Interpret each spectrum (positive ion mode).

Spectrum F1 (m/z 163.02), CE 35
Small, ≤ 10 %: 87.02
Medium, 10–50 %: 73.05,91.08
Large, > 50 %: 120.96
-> Reads as inorganic or metal-containing ion. A better scan would help confirm this. tR 1877 s.

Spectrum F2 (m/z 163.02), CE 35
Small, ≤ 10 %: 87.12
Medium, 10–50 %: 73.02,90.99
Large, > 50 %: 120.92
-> Reads as inorganic or metal-containing ion. A better scan would help confirm this. tR 1879 s.

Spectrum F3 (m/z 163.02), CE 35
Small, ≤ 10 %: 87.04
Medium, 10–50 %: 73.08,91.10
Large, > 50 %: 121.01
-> Reads as inorganic or metal-containing ion. A better scan would help confirm this. tR 1881 s.

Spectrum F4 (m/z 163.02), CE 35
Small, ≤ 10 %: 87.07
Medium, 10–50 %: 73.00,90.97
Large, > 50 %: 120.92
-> Reads as inorganic or metal-containing ion. tR 1882 s.

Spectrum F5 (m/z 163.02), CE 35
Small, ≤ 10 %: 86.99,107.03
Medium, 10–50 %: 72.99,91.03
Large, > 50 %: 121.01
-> Reads as inorganic or metal-containing ion. A better scan would help confirm this. tR 1884 s.

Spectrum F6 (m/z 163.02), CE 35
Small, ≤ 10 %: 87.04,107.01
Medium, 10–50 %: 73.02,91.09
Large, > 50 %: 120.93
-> Reads as inorganic or metal-containing ion. A better scan would help confirm this. tR 1886 s.

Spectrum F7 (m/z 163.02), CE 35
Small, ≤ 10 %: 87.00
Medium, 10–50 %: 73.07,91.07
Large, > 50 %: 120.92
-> Reads as inorganic or metal-containing ion. A better scan would help confirm this. tR 1888 s.

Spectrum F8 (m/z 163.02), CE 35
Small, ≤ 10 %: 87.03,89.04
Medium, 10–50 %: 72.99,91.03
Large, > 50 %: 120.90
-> Reads as inorganic or metal-containing ion. tR 1889 s.

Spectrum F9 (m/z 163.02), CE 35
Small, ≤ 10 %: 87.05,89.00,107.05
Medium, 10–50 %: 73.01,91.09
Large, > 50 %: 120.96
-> Reads as inorganic or metal-containing ion. A better scan would help confirm this. tR 1891 s.

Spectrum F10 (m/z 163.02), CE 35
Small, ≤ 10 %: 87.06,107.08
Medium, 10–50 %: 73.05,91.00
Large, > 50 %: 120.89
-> Reads as inorganic or metal-containing ion. A better scan would help confirm this. tR 1893 s.

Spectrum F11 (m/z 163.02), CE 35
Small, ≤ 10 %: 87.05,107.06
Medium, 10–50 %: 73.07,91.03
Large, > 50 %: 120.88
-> Reads as inorganic or metal-containing ion. A better scan would help confirm this. tR 1894 s.

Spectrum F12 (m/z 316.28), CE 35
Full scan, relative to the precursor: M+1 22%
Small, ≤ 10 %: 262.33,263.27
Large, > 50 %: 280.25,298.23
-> Best ion formula, uncertain: C18H38NO3+. A better scan would help confirm this. tR 2064 s.

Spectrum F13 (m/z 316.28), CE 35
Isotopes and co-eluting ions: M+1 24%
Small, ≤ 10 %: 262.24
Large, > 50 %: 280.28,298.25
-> Best ion formula, uncertain: C18H38NO3+. A better scan would help confirm this. tR 2068 s.

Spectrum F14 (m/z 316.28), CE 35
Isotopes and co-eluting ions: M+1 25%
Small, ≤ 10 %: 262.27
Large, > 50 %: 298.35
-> Best ion formula, uncertain: C18H38NO3+. A better scan would help confirm this. tR 2070 s.

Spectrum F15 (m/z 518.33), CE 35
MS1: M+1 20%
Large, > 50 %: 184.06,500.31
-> The ion is C26H49NO7P+. A better scan would help confirm this. tR 2222 s.

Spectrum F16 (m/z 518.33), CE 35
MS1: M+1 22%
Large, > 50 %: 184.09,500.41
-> Tentatively the lipid LPC 18:3 (C26H48NO7P, [M+H]+). A better scan would help confirm this. tR 2224 s.

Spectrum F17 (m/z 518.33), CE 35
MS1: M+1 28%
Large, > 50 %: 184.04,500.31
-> Tentatively the lipid LPC 18:3 (C26H48NO7P, [M+H]+). A better scan would help confirm this. tR 2228 s.

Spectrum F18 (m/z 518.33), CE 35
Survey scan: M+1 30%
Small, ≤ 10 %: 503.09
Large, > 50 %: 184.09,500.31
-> Best ion formula, uncertain: C26H49NO7P+. A better scan would help confirm this. tR 2230 s.

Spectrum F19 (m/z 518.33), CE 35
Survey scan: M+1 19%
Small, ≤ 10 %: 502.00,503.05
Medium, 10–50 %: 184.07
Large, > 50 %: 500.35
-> Best ion formula, uncertain: C26H49NO7P+. tR 2263 s.

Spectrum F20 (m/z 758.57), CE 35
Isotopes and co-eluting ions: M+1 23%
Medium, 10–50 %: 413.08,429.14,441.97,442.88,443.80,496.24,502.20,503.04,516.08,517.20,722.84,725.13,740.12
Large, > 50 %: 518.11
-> Best ion formula, uncertain: C42H81NO8P+. tR 2271 s.

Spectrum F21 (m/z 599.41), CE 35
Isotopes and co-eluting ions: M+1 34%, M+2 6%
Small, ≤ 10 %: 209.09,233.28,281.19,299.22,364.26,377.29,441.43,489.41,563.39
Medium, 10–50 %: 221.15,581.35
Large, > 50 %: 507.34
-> Best ion formula, uncertain: C40H55O4+. This spectrum alone may not be enough to confirm it. tR 2321 s.

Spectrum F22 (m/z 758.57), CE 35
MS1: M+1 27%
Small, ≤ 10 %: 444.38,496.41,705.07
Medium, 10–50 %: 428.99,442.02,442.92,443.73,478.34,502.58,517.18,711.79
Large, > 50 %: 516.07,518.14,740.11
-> Best ion formula, uncertain: C42H81NO8P+. tR 2323 s.

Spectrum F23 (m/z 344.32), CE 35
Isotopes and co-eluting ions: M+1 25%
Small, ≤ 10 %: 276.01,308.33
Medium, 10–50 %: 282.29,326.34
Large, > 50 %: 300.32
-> Best ion formula, uncertain: C20H42NO3+. A better scan would help confirm this. tR 2328 s.

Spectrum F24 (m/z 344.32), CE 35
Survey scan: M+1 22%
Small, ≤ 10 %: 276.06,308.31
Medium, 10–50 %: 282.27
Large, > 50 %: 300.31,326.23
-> Best ion formula, uncertain: C20H42NO3+. tR 2330 s.

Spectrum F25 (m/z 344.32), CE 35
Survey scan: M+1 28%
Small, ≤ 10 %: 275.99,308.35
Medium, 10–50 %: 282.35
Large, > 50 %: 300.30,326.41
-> Best ion formula, uncertain: C20H42NO3+. A better scan would help confirm this. tR 2333 s.

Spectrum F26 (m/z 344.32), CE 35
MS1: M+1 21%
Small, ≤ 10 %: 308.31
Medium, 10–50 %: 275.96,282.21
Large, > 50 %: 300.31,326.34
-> Best ion formula, uncertain: C20H42NO3+. A better scan would help confirm this. tR 2334 s.

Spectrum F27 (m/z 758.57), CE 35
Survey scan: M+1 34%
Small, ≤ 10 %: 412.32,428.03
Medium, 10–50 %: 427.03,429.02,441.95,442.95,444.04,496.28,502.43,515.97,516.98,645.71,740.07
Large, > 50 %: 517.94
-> Best ion formula, uncertain: C42H81NO8P+. tR 2335 s.

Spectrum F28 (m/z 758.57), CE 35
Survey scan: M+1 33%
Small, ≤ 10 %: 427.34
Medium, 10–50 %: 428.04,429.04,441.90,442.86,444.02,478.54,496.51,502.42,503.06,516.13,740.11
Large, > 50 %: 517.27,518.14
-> Best ion formula, uncertain: C42H81NO8P+. tR 2355 s.

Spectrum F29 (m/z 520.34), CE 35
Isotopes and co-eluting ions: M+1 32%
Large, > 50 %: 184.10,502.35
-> Best ion formula, uncertain: C26H51NO7P+. A better scan would help confirm this. tR 2358 s.

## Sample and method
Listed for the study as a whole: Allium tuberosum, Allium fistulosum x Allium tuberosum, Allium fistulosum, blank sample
Acquired on: LTQ-FT (Thermo Fisher Scientific)
Sample: cultivar: Kinumidori; tissue: leaf; organism: Allium tuberosum
Study: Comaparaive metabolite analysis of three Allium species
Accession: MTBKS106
